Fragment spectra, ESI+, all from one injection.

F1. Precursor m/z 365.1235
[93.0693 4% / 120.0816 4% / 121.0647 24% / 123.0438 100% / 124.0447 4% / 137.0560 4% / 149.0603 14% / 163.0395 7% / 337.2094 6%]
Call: Low-mass fragments fit 123.0438 C7H7O2+, 121.0647 C8H9O+. tR 1.2 min.

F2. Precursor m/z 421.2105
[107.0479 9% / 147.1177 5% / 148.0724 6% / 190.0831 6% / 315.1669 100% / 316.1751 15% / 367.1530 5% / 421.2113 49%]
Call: Fragment formulas: 315.1669 C16H24N2NaO3+, 190.0831 C9H13NNaO2+, 148.0724 C7H11NNaO+, 107.0479 C7H7O+. C23H30N2NaO4+; most likely C23H30N2O4 as [M+Na]+. No structure assigned. Estimated probability 0.75. tR 4.8 min.

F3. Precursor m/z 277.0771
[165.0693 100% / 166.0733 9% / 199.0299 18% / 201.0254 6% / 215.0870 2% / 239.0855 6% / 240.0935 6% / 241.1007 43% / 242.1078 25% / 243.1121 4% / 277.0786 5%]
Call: Precursor loses HCl to 241.1007, C6H6 to 199.0299. Assigned ions: 241.1007 C19H13+, 199.0299 C13H8Cl+, 165.0693 C13H9+. Likely (2-Chlorophenyl)diphenylmethanol, OC(c1ccccc1)(c1ccccc1)c1ccccc1Cl (C19H15ClO, [M+H-H2O]+). Class: Triphenyl compounds. Estimated probability 0.76. tR 4.9 min.
Possible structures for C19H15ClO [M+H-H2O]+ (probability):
- (2-Chlorophenyl)diphenylmethanol, OC(c1ccccc1)(c1ccccc1)c1ccccc1Cl (0.76)
- other (0.24)

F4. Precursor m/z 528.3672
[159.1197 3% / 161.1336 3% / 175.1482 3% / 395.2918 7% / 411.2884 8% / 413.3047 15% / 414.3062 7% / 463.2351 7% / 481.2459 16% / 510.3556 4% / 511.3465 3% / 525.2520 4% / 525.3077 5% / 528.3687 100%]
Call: Precursor loses H2O to 510.3556. Best ion formula, uncertain: C32H50NO5+. tR 5.1 min.

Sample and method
Source: Mus musculus
Mass spectrometer: impact
Sample: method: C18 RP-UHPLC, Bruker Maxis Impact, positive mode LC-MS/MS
Tags: GNPS, Metabolomics, mus musculus
